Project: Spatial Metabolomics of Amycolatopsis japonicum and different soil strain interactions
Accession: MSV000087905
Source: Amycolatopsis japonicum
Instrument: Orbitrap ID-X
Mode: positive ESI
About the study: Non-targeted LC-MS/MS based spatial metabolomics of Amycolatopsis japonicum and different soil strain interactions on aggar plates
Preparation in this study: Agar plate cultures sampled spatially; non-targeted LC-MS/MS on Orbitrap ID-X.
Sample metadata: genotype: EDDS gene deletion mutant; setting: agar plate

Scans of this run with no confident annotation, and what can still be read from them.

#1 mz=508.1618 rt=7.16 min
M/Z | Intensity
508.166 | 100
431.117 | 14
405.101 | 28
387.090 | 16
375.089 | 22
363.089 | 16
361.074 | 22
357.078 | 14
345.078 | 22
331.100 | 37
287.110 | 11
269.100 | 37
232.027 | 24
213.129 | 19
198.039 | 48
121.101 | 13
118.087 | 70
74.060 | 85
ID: Fragments with one fitting formula: 121.101 C9H13+, 74.060 C3H8NO+. No confident formula. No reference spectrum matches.

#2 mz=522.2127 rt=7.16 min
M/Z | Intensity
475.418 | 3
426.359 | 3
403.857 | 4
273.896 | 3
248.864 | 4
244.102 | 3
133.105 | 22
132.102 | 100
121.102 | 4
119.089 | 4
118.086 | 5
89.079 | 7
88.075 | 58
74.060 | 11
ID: [M+H]+ of C29H31NO8, probably Desacetylravidomycin, C=Cc1cc(OC)c2c(c1)c(=O)oc1c2cc(OC)c2c(O)ccc(C3OC(C)C(O)C(N(C)C)C3O)c21. Confidence 0.70.
Assigned peaks: 74.060 = C3H8NO+; 88.075 = C4H10NO+; 118.086 = C5H12NO2+; 132.102 = C6H14NO2+
Possible structures for C29H31NO8 [M+H]+ (probability): Desacetylravidomycin, C=Cc1cc(OC)c2c(c1)c(=O)oc1c2cc(OC)c2c(O)ccc(C3OC(C)C(O)C(N(C)C)C3O)c21 (0.70); none of these (0.30)

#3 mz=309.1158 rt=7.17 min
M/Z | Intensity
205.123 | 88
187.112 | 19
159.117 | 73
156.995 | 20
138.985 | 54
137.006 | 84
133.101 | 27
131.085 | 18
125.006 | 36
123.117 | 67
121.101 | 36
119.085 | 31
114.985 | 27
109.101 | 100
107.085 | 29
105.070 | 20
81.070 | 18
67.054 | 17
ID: Tentative composition C16H21O4S+. Confidence 0.76.
Assigned peaks: 67.054 = C5H7+; 81.070 = C6H9+; 105.070 = C8H9+; 107.085 = C8H11+; 109.101 = C8H13+; 114.985 = C4H3O2S+; 119.085 = C9H11+; 121.101 = C9H13+; 123.117 = C9H15+; 125.006 = C6H5OS+; 131.085 = C10H11+; 133.101 = C10H13+; 137.006 = C7H5OS+; 156.995 = C6H5O3S+; 159.117 = C12H15+; 187.112 = C13H15O+; 205.123 = C13H17O2+

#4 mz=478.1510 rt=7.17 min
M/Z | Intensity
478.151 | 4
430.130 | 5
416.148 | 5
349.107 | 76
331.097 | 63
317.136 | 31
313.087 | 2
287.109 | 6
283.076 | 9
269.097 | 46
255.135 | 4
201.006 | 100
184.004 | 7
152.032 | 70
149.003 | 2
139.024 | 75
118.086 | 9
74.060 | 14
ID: Precursor loses C5H7NO3 to 349.107. Fragments with one fitting formula: 118.086 C5H12NO2+, 74.060 C3H8NO+. Tentative formulas, best first: C21H29NNaO8S+ (94% of fragment height). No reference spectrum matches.

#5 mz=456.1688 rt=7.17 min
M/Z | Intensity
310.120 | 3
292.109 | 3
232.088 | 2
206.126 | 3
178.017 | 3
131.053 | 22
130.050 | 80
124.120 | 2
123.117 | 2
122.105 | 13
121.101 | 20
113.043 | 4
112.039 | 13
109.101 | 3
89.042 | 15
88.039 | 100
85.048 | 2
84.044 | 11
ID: Fragments with one fitting formula: 130.050 C5H8NO3+, 121.101 C9H13+, 112.039 C5H6NO2+, 88.039 C3H6NO2+, 84.044 C4H6NO+. Tentative formulas, best first: C24H27ClN3O4+ (72% of fragment height); C21H30NO8S+ (65% of fragment height). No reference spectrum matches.

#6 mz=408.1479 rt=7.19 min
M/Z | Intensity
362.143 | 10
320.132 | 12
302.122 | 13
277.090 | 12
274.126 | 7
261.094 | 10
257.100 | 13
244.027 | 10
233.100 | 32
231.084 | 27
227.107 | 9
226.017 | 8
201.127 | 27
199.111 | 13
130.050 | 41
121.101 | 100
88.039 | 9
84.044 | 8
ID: C20H26NO6S+; most likely C20H25NO6S as [M+H]+. No structure assigned. Likely class: Carboxylic acids and derivatives. Confidence 0.78.
Assigned peaks: 84.044 = C4H6NO+; 88.039 = C3H6NO2+; 121.101 = C9H13+; 130.050 = C5H8NO3+; 199.111 = C14H15O+; 201.127 = C14H17O+; 226.017 = C9H8NO4S+; 227.107 = C15H15O2+; 231.084 = C14H15OS+; 233.100 = C14H17OS+; 244.027 = C9H10NO5S+; 257.100 = C16H17OS+; 261.094 = C15H17O2S+; 274.126 = C16H20NOS+; 277.090 = C15H17O3S+; 302.122 = C17H20NO2S+; 320.132 = C17H22NO3S+ (C3H4O3 lost); 362.143 = C19H24NO4S+ (CH2O2 lost)

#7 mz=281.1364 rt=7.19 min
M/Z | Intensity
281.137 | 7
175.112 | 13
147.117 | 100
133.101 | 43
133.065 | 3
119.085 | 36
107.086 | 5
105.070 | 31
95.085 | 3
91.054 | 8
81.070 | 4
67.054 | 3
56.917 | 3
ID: Fragments with one fitting formula: 147.117 C11H15+, 133.101 C10H13+, 119.085 C9H11+, 105.070 C8H9+, 91.054 C7H7+. Tentative formulas, best first: C19H21S+ (84% of fragment height); C13H22NaO5+ (96% of fragment height). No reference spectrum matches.

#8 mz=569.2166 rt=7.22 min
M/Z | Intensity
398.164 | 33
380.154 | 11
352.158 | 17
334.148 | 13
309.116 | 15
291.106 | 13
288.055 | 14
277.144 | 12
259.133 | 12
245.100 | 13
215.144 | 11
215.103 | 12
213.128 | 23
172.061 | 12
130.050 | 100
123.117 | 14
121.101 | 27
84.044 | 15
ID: Fragments with one fitting formula: 172.061 C7H10NO4+, 130.050 C5H8NO3+, 123.117 C9H15+, 121.101 C9H13+, 84.044 C4H6NO+. Possible markers: 84.044 (glutamate or glutamine fragment). No confident formula. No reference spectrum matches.

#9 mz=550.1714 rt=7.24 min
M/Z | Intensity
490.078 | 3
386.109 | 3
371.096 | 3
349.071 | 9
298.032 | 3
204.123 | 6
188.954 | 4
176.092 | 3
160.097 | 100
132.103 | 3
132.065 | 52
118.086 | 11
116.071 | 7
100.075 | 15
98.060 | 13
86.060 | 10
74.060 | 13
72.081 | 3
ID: Tentative formulas, best first: C29H28NO10+ (87% of fragment height). Under C29H28NO10+: peaks explained: 349.071 C20H13O6+, 204.123 C9H18NO4+, 160.097 C7H14NO3+, 132.065 C5H10NO3+, 118.086 C5H12NO2+, 116.071 C5H10NO2+, 100.075 C5H10NO+, 98.060 C5H8NO+, 86.060 C4H8NO+, 74.060 C3H8NO+. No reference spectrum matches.

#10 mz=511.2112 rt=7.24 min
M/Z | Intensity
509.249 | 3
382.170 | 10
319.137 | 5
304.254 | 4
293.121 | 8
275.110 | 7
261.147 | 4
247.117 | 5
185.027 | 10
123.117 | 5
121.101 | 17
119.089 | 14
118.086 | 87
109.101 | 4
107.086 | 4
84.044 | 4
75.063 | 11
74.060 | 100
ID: Tentative formulas, best first: C24H35N2O8S+ (79% of fragment height). Under C24H35N2O8S+: assigned ions: 319.137 C18H23O3S+, 293.121 C16H21O3S+, 275.110 C16H19O2S+, 185.027 C8H9O3S+, 123.117 C9H15+, 121.101 C9H13+, 118.086 C5H12NO2+, 109.101 C8H13+, 74.060 C3H8NO+. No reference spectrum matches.

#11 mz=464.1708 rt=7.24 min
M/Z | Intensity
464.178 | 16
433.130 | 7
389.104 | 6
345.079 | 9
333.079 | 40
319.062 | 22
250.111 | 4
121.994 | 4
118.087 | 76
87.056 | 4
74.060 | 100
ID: [M+H]+ of C26H25NO7; best candidate, uncertain: Mayamycin, CNC1CC(c2c(O)c3c(c4c(O)cc(C)cc24)C(=O)c2cccc(O)c2C3=O)OC(C)C1O. Confidence 0.58.
Assigned peaks: 74.060 = C3H8NO+; 118.087 = C5H12NO2+
Possible structures for C26H25NO7 [M+H]+ (probability): Mayamycin, CNC1CC(c2c(O)c3c(c4c(O)cc(C)cc24)C(=O)c2cccc(O)c2C3=O)OC(C)C1O (0.58); none of these (0.42)

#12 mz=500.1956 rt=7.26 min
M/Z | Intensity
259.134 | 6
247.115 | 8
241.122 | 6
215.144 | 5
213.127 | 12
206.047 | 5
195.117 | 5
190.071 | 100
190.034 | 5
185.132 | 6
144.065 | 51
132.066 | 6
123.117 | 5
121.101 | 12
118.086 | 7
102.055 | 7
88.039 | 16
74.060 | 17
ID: Fragments with one fitting formula: 144.065 C6H10NO3+, 132.066 C5H10NO3+, 123.117 C9H15+, 121.101 C9H13+, 118.086 C5H12NO2+, 102.055 C4H8NO2+, 88.039 C3H6NO2+, 74.060 C3H8NO+. Tentative formulas, best first: C23H34NO9S+ (93% of fragment height); C17H35NNaO14+ (93% of fragment height). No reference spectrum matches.

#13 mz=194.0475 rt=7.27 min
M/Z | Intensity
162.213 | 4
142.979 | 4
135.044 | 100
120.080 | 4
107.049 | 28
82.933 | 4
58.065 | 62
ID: Fragments with one fitting formula: 58.065 C3H8N+. No confident formula. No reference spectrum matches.

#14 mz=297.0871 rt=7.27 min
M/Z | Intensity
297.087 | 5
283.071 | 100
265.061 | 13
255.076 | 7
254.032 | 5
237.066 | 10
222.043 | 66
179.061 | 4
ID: Tentatively Phencomycin methyl ester, COC(=O)c1cccc2nc3c(C(=O)OC)cccc3nc12 or a related isomer (C16H12N2O4, [M+H]+). Confidence 0.52.
Assigned peaks: 237.066 = C14H9N2O2+ (C2H4O2 lost); 255.076 = C14H11N2O3+ (C2H2O lost); 265.061 = C15H9N2O3+ (CH4O lost); 283.071 = C15H11N2O4+ (CH2 lost); 297.087 = precursor
Possible structures for C16H12N2O4 [M+H]+ (probability): Phencomycin methyl ester, COC(=O)c1cccc2nc3c(C(=O)OC)cccc3nc12 (0.27); dimethyl phenazine-1,9-dicarboxylate, COC(=O)c1cccc2nc3cccc(C(=O)OC)c3nc12 (0.04); none of these (0.69)

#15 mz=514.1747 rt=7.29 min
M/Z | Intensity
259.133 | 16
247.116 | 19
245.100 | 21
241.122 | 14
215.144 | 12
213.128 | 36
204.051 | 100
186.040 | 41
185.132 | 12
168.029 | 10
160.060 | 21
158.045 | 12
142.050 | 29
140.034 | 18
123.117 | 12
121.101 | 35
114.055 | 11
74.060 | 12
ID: Fragments with one fitting formula: 160.060 C6H10NO4+, 158.045 C6H8NO4+, 142.050 C6H8NO3+, 140.034 C6H6NO3+, 123.117 C9H15+, 121.101 C9H13+, 114.055 C5H8NO2+, 74.060 C3H8NO+. Tentative formulas, best first: C23H32NO10S+ (96% of fragment height). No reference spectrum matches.

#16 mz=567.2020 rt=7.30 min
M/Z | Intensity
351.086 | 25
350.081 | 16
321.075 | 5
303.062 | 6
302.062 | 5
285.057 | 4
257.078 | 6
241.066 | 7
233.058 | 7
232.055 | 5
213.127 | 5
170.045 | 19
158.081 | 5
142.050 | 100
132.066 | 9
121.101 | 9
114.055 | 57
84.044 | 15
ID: Fragments with one fitting formula: 170.045 C7H8NO4+, 142.050 C6H8NO3+, 132.066 C5H10NO3+, 121.101 C9H13+, 114.055 C5H8NO2+, 84.044 C4H6NO+. Possible markers: 84.044 (glutamate or glutamine fragment). No confident formula. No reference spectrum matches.

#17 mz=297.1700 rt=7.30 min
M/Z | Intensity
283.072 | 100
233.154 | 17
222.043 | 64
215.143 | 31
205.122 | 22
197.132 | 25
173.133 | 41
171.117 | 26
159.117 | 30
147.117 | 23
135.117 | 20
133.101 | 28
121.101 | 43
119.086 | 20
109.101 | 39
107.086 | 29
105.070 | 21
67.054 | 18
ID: Tentative composition C16H25O5+. Confidence 0.84.
Assigned peaks: 67.054 = C5H7+; 105.070 = C8H9+; 107.086 = C8H11+; 109.101 = C8H13+; 119.086 = C9H11+; 121.101 = C9H13+; 133.101 = C10H13+; 135.117 = C10H15+; 147.117 = C11H15+; 159.117 = C12H15+; 171.117 = C13H15+; 173.133 = C13H17+; 197.132 = C15H17+; 205.122 = C13H17O2+ (C3H8O3 lost); 215.143 = C15H19O+ (CH6O4 lost); 233.154 = C15H21O2+ (CH2O2 + H2O lost)

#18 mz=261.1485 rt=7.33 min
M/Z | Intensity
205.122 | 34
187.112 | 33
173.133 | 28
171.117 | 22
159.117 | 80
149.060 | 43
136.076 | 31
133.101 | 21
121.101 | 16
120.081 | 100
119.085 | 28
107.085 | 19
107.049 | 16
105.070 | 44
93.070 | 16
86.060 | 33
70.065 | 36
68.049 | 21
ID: Fragments with one fitting formula: 173.133 C13H17+, 171.117 C13H15+, 159.117 C12H15+, 133.101 C10H13+, 121.101 C9H13+, 119.085 C9H11+, 107.085 C8H11+, 107.049 C7H7O+, 105.070 C8H9+, 93.070 C7H9+, 86.060 C4H8NO+, 70.065 C4H8N+, 68.049 C4H6N+. Possible markers: 70.065 (proline immonium). No confident formula. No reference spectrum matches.

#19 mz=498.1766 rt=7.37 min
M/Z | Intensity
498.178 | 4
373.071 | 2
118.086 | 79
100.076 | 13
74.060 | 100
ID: Fragments with one fitting formula: 118.086 C5H12NO2+, 100.076 C5H10NO+, 74.060 C3H8NO+. No confident formula. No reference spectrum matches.

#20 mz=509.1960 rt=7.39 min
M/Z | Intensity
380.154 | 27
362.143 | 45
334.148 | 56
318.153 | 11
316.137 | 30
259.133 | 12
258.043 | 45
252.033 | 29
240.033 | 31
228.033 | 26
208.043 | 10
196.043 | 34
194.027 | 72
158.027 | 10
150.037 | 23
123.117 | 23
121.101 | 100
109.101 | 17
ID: Tentative composition C24H33N2O8S+. Confidence 0.58.
Assigned peaks: 109.101 = C8H13+; 121.101 = C9H13+; 123.117 = C9H15+; 150.037 = C8H8NS+; 158.027 = C6H8NO2S+; 194.027 = C9H8NO2S+; 196.043 = C9H10NO2S+; 208.043 = C10H10NO2S+; 228.033 = C9H10NO4S+; 240.033 = C10H10NO4S+; 252.033 = C11H10NO4S+; 258.043 = C10H12NO5S+; 259.133 = C16H19O3+; 316.137 = C18H22NO2S+; 318.153 = C18H24NO2S+; 334.148 = C18H24NO3S+; 362.143 = C19H24NO4S+; 380.154 = C19H26NO5S+

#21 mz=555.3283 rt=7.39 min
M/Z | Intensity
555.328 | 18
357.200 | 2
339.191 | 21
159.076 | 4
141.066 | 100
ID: Fragments with one fitting formula: 141.066 C6H9N2O2+. Tentative formulas, best first: C28H47N2O9+ (95% of fragment height). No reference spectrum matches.

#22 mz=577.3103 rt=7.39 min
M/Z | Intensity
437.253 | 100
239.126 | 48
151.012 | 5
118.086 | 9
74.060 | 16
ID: Fragments with one fitting formula: 118.086 C5H12NO2+, 74.060 C3H8NO+. Tentative formulas, best first: C28H46N2NaO9+ (100% of fragment height). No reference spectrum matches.

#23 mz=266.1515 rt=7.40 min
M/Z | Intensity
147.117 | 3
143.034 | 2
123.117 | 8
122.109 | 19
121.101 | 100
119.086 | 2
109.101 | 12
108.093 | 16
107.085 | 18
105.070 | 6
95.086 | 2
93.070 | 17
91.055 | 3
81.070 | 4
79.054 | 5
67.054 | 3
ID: Fragments with one fitting formula: 123.117 C9H15+, 121.101 C9H13+, 109.101 C8H13+, 107.085 C8H11+, 105.070 C8H9+, 93.070 C7H9+. No confident formula. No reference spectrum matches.

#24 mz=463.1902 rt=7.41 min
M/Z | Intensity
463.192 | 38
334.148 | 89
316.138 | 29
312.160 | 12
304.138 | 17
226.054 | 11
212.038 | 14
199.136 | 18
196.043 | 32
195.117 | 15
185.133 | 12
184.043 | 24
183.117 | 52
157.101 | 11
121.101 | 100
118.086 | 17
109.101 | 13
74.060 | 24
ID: Tentative composition C23H31N2O6S+. Confidence 0.58.
Assigned peaks: 74.060 = C3H8NO+; 109.101 = C8H13+; 118.086 = C5H12NO2+; 121.101 = C9H13+; 157.101 = C12H13+; 183.117 = C14H15+; 184.043 = C8H10NO2S+; 185.133 = C14H17+; 196.043 = C9H10NO2S+; 199.136 = C14H17N+•; 212.038 = C9H10NO3S+; 226.054 = C10H12NO3S+; 304.138 = C17H22NO2S+; 312.160 = C19H22NO3+; 334.148 = C18H24NO3S+; 463.192 = precursor

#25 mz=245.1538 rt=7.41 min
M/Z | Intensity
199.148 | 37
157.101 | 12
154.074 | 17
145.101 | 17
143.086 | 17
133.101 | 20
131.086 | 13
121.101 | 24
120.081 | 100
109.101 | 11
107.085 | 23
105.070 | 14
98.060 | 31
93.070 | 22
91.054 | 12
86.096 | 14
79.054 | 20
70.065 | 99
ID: Precursor loses CH2O2 to 199.148. Fragments with one fitting formula: 157.101 C12H13+, 145.101 C11H13+, 143.086 C11H11+, 133.101 C10H13+, 131.086 C10H11+, 121.101 C9H13+, 109.101 C8H13+, 107.085 C8H11+, 105.070 C8H9+, 93.070 C7H9+, 91.054 C7H7+, 86.096 C5H12N+, 79.054 C6H7+, 70.065 C4H8N+. Possible markers: 70.065 (proline immonium). No confident formula. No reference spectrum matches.
